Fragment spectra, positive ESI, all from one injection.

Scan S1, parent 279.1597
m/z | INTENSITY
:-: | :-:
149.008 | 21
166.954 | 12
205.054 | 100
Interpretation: Composition C16H23O4+; not identified further. This scan alone may not settle the call. Some main peaks are unassigned, so the spectrum may be mixed. tR 11.6 min.

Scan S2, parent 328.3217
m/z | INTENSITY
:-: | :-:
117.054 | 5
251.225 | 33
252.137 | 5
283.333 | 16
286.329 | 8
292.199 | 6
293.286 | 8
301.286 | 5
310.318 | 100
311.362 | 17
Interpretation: Best ion formula, uncertain: C20H42NO2+. Some main peaks are unassigned, so the spectrum may be mixed. tR 8.7 min.

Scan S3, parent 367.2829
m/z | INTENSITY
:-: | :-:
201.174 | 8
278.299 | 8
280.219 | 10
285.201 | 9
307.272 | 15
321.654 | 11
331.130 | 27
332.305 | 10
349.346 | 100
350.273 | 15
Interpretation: Best ion formula, uncertain: C20H40NaO4+. Another ion of the same compound would help confirm this. Some main peaks are unassigned, so the spectrum may be mixed. tR 10.8 min.

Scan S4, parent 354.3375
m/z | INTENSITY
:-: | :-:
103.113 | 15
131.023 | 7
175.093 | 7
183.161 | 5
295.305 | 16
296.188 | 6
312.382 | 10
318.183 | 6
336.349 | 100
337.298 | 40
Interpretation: Best ion formula, uncertain: C22H44NO2+. tR 9.6 min.

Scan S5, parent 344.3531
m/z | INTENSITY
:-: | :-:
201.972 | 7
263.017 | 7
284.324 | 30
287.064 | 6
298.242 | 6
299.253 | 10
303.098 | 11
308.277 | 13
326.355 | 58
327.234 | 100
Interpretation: Best ion formula, uncertain: C21H46NO2+. tR 10.2 min.

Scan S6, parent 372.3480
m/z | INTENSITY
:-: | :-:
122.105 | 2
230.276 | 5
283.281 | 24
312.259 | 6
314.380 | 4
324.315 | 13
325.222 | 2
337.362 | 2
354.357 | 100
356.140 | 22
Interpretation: Best ion formula, uncertain: C22H46NO3+. Some main peaks are unassigned, so the spectrum may be mixed. tR 9.0 min.

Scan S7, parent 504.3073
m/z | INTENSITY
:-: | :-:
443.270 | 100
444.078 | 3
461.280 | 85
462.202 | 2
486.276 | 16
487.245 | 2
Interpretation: Composition C23H48NNaO7P+; not identified further. This scan alone may not settle the call. Some main peaks are unassigned, so the spectrum may be mixed. tR 9.7 min.

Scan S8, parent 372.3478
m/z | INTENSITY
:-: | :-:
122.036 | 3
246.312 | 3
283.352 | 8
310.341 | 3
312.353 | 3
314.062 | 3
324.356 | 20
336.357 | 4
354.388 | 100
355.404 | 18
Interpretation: Best ion formula, uncertain: C22H46NO3+. Some main peaks are unassigned, so the spectrum may be mixed. tR 8.5 min.

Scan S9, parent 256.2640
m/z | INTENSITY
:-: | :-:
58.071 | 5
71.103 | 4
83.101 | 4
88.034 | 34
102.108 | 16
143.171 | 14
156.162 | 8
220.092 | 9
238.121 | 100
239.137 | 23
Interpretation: Best ion formula, uncertain: C16H34NO+. Some main peaks are unassigned, so the spectrum may be mixed. tR 9.5 min.

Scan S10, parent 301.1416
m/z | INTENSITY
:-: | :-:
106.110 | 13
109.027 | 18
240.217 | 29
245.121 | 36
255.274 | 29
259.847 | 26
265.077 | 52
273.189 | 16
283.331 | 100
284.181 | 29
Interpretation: Composition C16H22NaO4+; not identified further. Another ion of the same compound would help confirm this. tR 10.3 min.

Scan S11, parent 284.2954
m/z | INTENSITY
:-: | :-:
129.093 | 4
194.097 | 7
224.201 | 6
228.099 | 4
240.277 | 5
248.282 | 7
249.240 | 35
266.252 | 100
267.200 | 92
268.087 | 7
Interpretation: Best ion formula, uncertain: C18H38NO+. Some main peaks are unassigned, so the spectrum may be mixed. tR 11.1 min.

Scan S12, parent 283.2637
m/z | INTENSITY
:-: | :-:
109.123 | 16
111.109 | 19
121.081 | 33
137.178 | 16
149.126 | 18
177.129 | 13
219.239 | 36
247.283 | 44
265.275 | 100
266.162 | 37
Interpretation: Best ion formula, uncertain: C18H35O2+. Some main peaks are unassigned, so the spectrum may be mixed. tR 10.6 min.

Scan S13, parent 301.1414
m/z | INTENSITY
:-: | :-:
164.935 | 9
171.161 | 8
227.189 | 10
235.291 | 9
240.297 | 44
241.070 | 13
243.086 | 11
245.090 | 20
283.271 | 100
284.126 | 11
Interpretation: Composition C16H22NaO4+; not identified further. Another ion of the same compound would help confirm this. tR 9.5 min.

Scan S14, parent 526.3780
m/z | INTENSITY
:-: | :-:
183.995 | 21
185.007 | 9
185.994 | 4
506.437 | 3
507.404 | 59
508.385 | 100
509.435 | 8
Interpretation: Composition C26H55NO7P+; not identified further. The selected precursor is its M+2 isotope peak. tR 9.5 min.

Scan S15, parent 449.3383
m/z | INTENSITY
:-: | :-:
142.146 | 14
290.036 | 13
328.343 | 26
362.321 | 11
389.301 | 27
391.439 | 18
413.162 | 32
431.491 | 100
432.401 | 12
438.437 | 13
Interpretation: Best ion formula, uncertain: C26H45N2O4+. This scan alone may not settle the call. Some main peaks are unassigned, so the spectrum may be mixed. tR 11.1 min.

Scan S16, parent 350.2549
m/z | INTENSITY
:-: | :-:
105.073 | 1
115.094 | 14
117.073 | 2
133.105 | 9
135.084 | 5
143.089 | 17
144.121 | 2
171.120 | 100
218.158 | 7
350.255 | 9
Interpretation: Formula candidates: C18H40NOS2+ (83% of fragment height). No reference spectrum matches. tR 9.7 min.

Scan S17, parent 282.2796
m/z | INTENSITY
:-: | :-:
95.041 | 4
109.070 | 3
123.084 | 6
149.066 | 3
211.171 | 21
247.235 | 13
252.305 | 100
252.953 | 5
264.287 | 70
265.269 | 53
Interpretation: Best ion formula, uncertain: C18H36NO+. Some main peaks are unassigned, so the spectrum may be mixed. tR 8.4 min.

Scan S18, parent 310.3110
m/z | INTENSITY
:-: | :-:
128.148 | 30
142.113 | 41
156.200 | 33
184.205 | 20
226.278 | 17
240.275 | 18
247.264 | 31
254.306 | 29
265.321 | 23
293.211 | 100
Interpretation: Best ion formula, uncertain: C20H40NO+. This scan alone may not settle the call. Some main peaks are unassigned, so the spectrum may be mixed. tR 11.6 min.

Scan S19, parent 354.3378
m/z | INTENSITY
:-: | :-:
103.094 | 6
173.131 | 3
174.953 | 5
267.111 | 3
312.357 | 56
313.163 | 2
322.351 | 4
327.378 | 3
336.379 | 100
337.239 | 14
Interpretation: Best ion formula, uncertain: C22H44NO2+. This scan alone may not settle the call. Some main peaks are unassigned, so the spectrum may be mixed. tR 10.4 min.

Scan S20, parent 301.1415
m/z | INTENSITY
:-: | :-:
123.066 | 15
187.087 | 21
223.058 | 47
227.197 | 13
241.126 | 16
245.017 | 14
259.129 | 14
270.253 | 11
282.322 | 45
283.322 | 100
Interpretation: Best ion formula, uncertain: C16H22NaO4+. This scan alone may not settle the call. Some main peaks are unassigned, so the spectrum may be mixed. tR 8.8 min.

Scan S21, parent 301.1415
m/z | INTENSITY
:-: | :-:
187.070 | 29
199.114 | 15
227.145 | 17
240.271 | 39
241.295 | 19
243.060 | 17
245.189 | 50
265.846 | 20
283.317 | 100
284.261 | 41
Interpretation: Composition C16H22NaO4+; not identified further. This scan alone may not settle the call. Some main peaks are unassigned, so the spectrum may be mixed. tR 10.7 min.

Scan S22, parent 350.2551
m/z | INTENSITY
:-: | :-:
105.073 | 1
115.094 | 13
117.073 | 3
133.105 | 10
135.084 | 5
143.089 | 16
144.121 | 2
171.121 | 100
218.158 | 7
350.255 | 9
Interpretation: Formula candidates: C18H40NOS2+ (83% of fragment height). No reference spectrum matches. tR 10.6 min.

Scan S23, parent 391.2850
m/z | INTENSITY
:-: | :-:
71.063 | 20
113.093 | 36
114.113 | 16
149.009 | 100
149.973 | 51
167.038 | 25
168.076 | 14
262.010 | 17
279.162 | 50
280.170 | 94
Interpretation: C24H39O4+; most likely C24H38O4 as [M+H]+. No structure assigned. Some main peaks are unassigned, so the spectrum may be mixed. tR 11.2 min.

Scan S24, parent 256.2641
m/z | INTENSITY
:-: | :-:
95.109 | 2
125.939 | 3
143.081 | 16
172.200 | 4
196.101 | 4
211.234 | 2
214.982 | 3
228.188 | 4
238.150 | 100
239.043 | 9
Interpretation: Composition C16H34NO+; not identified further. This scan alone may not settle the call. Some main peaks are unassigned, so the spectrum may be mixed. tR 9.1 min.

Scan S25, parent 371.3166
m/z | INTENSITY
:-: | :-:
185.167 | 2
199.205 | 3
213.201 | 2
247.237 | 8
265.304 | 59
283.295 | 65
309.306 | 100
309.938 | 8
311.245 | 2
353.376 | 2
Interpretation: Composition C22H43O4+; not identified further. This scan alone may not settle the call. Some main peaks are unassigned, so the spectrum may be mixed. tR 10.9 min.

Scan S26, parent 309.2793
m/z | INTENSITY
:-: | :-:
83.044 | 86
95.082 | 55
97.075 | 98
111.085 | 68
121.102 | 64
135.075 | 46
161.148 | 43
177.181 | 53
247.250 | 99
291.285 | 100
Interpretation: Best ion formula, uncertain: C20H37O2+. Some main peaks are unassigned, so the spectrum may be mixed. tR 11.3 min.

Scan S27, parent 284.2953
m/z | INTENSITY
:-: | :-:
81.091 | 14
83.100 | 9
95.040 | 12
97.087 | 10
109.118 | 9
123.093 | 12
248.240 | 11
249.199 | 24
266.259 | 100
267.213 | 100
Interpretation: Best ion formula, uncertain: C18H38NO+. Some main peaks are unassigned, so the spectrum may be mixed. tR 9.0 min.

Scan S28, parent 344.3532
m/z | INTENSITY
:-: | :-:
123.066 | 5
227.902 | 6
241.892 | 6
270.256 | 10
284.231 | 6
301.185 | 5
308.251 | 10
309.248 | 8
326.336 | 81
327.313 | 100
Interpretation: Best ion formula, uncertain: C21H46NO2+. tR 11.0 min.

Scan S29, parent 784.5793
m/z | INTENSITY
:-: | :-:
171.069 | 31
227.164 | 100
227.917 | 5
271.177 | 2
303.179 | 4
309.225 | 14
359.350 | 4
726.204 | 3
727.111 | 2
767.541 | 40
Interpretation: Composition C40H82NO13+; not identified further. Class: Glycerolipids. This scan alone may not settle the call. Confidence 0.98. tR 9.2 min.
Peak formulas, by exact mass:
171.069 C11H9NO+•
227.164 C13H23O3+

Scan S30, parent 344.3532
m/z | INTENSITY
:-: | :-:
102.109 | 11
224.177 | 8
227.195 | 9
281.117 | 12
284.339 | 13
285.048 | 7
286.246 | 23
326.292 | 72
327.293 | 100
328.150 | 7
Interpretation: Best ion formula, uncertain: C21H46NO2+. tR 10.6 min.

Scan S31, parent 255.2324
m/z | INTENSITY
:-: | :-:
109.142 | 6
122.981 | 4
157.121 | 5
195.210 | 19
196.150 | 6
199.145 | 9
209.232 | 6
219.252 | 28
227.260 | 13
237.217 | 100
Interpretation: C16H31O2+; most likely C16H30O2 as [M+H]+. No structure assigned. Some main peaks are unassigned, so the spectrum may be mixed. tR 8.7 min.

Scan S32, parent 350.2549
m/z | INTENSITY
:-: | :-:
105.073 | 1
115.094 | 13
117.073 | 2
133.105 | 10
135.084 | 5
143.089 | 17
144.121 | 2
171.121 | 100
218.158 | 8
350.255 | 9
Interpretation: Formula candidates: C18H40NOS2+ (83% of fragment height). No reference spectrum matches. tR 9.1 min.

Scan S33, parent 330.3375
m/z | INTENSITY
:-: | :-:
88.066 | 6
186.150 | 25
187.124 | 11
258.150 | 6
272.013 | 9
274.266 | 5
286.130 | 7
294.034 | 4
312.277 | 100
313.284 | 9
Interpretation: Best ion formula, uncertain: C20H44NO2+. tR 8.3 min.

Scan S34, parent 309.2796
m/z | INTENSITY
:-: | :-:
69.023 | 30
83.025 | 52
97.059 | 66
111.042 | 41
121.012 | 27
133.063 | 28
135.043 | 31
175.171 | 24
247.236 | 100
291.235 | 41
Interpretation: Best ion formula, uncertain: C20H37O2+. This scan alone may not settle the call. Some main peaks are unassigned, so the spectrum may be mixed. tR 10.9 min.

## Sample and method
Species: Homo sapiens
MS platform: LTQ Orbitrap Velos
Sample metadata: dose: 5 uM; strain: Huh7 cell line; material: cultured cells (lipid extract); time: 72 h; method: positive ion mode lipidomics, LC-MS/MS
Dataset: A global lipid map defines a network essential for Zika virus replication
